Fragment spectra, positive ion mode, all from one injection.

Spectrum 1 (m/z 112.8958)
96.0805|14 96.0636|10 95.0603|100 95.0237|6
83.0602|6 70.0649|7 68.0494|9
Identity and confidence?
No formula scored well. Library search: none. RT = 7.2 min

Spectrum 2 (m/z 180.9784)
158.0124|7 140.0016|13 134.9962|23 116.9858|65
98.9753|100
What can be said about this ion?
Reads as inorganic or metal-containing ion. RT = 7.2 min

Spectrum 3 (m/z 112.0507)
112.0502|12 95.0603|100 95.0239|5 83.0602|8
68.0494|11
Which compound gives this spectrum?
Tentative composition C4H6N3O+. This spectrum alone may not be enough to confirm it. Some main peaks are unassigned, so the spectrum may be mixed. RT = 7.2 min

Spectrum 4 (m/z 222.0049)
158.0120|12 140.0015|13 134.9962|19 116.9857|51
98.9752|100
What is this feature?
Probably not a sample metabolite as such: calcium adduct ion, CaC6H9NO4Na+. RT = 7.2 min

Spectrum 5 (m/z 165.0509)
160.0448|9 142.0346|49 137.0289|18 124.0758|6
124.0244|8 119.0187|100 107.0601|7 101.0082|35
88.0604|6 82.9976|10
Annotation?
Probably not a sample metabolite as such: magnesium adduct ion, MgC6H9N2O2+. RT = 7.3 min

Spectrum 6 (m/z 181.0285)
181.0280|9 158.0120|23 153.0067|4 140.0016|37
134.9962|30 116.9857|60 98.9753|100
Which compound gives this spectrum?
Probably not a sample metabolite as such: calcium adduct ion, CaC6H9N2O2+. RT = 7.3 min

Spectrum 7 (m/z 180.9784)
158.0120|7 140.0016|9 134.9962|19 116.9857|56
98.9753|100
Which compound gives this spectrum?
Reads as inorganic or metal-containing ion. RT = 7.3 min

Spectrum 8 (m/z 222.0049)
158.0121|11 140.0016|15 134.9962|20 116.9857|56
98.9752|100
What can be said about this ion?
Probably not a sample metabolite as such: calcium adduct ion, CaC6H9NO4Na+. RT = 7.3 min

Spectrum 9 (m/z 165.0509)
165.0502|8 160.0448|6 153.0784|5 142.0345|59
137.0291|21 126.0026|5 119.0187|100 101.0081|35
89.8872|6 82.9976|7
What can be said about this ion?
Probably not a sample metabolite as such: magnesium adduct ion, MgC6H9N2O2+. RT = 7.3 min

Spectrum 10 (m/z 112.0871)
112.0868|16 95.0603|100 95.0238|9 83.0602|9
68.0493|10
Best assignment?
[M+H]+ of C5H9N3, probably Histamine, NCCc1c[nH]cn1. RT = 7.3 min.
Structure candidates for C5H9N3 [M+H]+, most likely first: 82% Histamine, NCCc1c[nH]cn1; 18% none of these
Assigned peaks: 68.0493: C4H6N+ (loss of CH4N2); 83.0602: C4H7N2+ (loss of CH3N); 95.0603: C5H7N2+ (loss of NH3); 112.0868: precursor

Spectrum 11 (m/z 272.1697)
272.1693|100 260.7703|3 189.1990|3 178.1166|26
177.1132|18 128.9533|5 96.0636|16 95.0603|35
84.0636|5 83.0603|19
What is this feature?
C14H19N6+; most likely C14H18N6 as [M+H]+. No structure assigned. What was isolated is the M+1 isotope of that ion. RT = 7.4 min

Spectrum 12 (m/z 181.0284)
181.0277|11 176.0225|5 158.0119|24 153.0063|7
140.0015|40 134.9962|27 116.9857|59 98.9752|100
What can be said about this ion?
Probably not a sample metabolite as such: calcium adduct ion, CaC6H9N2O2+. RT = 7.4 min

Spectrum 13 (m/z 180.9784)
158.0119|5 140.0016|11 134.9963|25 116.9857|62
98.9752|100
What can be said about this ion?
Reads as inorganic or metal-containing ion. RT = 7.4 min

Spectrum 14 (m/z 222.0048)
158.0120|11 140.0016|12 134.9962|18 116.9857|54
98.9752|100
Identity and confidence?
Probably not a sample metabolite as such: calcium adduct ion, CaC6H9NO4Na+. RT = 7.4 min

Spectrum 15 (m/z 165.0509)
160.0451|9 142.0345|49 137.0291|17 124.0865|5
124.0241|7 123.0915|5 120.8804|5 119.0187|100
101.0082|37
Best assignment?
Probably not a sample metabolite as such: magnesium adduct ion, MgC6H9N2O2+. RT = 7.4 min

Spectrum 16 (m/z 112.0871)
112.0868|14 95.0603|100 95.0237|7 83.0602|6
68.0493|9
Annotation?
[M+H]+ of C5H9N3, probably Histamine, NCCc1c[nH]cn1. Likely class: Organonitrogen compounds. RT = 7.4 min.
Structure candidates for C5H9N3 [M+H]+, most likely first: 83% Histamine, NCCc1c[nH]cn1; 17% none of these
Assigned peaks: 68.0493: C4H6N+ (loss of CH4N2); 83.0602: C4H7N2+ (loss of CH3N); 95.0603: C5H7N2+ (loss of NH3); 112.0868: precursor

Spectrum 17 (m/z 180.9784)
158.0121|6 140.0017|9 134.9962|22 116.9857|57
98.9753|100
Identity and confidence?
Reads as inorganic or metal-containing ion. RT = 7.5 min

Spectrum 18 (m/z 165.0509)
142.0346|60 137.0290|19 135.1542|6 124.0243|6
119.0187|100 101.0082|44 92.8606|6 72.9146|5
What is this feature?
Probably not a sample metabolite as such: magnesium adduct ion, MgC6H9N2O2+. RT = 7.5 min

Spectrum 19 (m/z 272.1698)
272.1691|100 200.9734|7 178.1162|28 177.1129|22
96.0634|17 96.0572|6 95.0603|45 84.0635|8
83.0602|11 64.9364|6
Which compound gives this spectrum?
C14H19N6+; most likely C14H18N6 as [M+H]+. No structure assigned. What was isolated is the M+1 isotope of that ion. RT = 7.5 min

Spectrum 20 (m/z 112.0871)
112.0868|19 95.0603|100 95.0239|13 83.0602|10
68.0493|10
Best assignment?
[M+H]+ of C5H9N3, probably Histamine, NCCc1c[nH]cn1. RT = 7.5 min.
Structure candidates for C5H9N3 [M+H]+, most likely first: 83% Histamine, NCCc1c[nH]cn1; 17% none of these
Assigned peaks: 68.0493: C4H6N+ (loss of CH4N2); 83.0602: C4H7N2+ (loss of CH3N); 95.0603: C5H7N2+ (loss of NH3); 112.0868: precursor

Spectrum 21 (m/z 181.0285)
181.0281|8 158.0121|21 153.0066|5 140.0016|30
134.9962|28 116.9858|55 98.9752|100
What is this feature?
Probably not a sample metabolite as such: calcium adduct ion, CaC6H9N2O2+. RT = 7.5 min

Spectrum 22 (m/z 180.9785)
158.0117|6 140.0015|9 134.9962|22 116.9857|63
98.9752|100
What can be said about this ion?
Reads as inorganic or metal-containing ion. RT = 7.6 min

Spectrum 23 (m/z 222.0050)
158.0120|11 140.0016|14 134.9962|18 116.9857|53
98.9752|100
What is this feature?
Probably not a sample metabolite as such: calcium adduct ion, CaC6H9NO4Na+. RT = 7.6 min

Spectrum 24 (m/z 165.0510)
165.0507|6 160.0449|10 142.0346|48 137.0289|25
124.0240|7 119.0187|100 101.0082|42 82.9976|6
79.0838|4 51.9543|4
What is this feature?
Probably not a sample metabolite as such: magnesium adduct ion, MgC6H9N2O2+. RT = 7.6 min

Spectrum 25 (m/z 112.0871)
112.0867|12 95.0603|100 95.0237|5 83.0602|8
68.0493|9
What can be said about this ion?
[M+H]+ of C5H9N3, probably Histamine, NCCc1c[nH]cn1. RT = 7.6 min.
Structure candidates for C5H9N3 [M+H]+, most likely first: 82% Histamine, NCCc1c[nH]cn1; 18% none of these
Assigned peaks: 68.0493: C4H6N+ (loss of CH4N2); 83.0602: C4H7N2+ (loss of CH3N); 95.0603: C5H7N2+ (loss of NH3); 112.0867: precursor

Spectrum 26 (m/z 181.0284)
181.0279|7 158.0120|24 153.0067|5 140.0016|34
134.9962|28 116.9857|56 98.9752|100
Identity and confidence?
Probably not a sample metabolite as such: calcium adduct ion, CaC6H9N2O2+. RT = 7.6 min

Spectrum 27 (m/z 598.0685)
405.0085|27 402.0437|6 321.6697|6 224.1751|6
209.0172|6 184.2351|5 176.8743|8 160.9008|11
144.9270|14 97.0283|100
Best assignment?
Tentatively Uridine 5'-diphosphoglucuronic acid, O=C(O)C1OC(OP(=O)(O)OP(=O)(O)OCC2OC(n3ccc(=O)[nH]c3=O)C(O)C2O)C(O)C(O)C1O or a related isomer (C15H22N2O18P2, [M+NH4]+). RT = 7.7 min.
Structure candidates for C15H22N2O18P2 [M+NH4]+, most likely first: 52% Uridine 5'-diphosphoglucuronic acid, O=C(O)C1OC(OP(=O)(O)OP(=O)(O)OCC2OC(n3ccc(=O)[nH]c3=O)C(O)C2O)C(O)C(O)C1O; 4% O=C(O)C1OC(O)C(O)C(OP(=O)(OCC2OC(n3ccc(=O)[nH]c3=O)C(O)C2O)OP(=O)(O)O)C1O; 4% O=C(O)C1OC(OC2C(COP(=O)(O)OP(=O)(O)O)OC(n3ccc(=O)[nH]c3=O)C2O)C(O)C(O)C1O; 3% O=C(OC1C(COP(=O)(O)OP(=O)(O)O)OC(n2ccc(=O)[nH]c2=O)C1O)C1OC(O)C(O)C(O)C1O; 37% none of these
Assigned peaks: 97.0283: C5H5O2+; 224.1751: C12H22N3O+; 402.0437: C11H17NO13P+ (loss of C4H9N2O5P); 405.0085: C9H15N2O12P2+ (loss of C6H11NO6)

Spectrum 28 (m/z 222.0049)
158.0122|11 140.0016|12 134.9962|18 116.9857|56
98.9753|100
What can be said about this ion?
Probably not a sample metabolite as such: calcium adduct ion, CaC6H9NO4Na+. RT = 7.7 min

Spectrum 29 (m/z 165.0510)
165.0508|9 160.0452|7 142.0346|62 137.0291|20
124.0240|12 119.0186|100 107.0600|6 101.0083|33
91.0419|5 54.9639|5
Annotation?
Probably not a sample metabolite as such: magnesium adduct ion, MgC6H9N2O2+. RT = 7.7 min

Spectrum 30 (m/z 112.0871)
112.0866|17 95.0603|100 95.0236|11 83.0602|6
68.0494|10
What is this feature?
[M+H]+ of C5H9N3, probably Histamine, NCCc1c[nH]cn1. RT = 7.7 min.
Structure candidates for C5H9N3 [M+H]+, most likely first: 83% Histamine, NCCc1c[nH]cn1; 17% none of these
Assigned peaks: 68.0494: C4H6N+ (loss of CH4N2); 83.0602: C4H7N2+ (loss of CH3N); 95.0603: C5H7N2+ (loss of NH3); 112.0866: precursor

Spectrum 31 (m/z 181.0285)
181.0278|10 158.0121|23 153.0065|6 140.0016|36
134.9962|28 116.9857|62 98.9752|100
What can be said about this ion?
Probably not a sample metabolite as such: calcium adduct ion, CaC6H9N2O2+. RT = 7.7 min

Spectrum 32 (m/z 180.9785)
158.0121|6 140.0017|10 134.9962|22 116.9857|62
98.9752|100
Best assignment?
Reads as inorganic or metal-containing ion. RT = 7.7 min

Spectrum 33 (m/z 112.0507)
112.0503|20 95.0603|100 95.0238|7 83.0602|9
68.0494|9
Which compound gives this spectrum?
Tentative composition C4H6N3O+. This spectrum alone may not be enough to confirm it. Some main peaks are unassigned, so the spectrum may be mixed. RT = 7.8 min

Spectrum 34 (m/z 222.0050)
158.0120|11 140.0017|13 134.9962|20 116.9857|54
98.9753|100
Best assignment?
Probably not a sample metabolite as such: calcium adduct ion, CaC6H9NO4Na+. RT = 7.8 min

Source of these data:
MS platform: Thermo Fusion
Material: metabolite standards
Run type: standard
Method: positive ion mode
Data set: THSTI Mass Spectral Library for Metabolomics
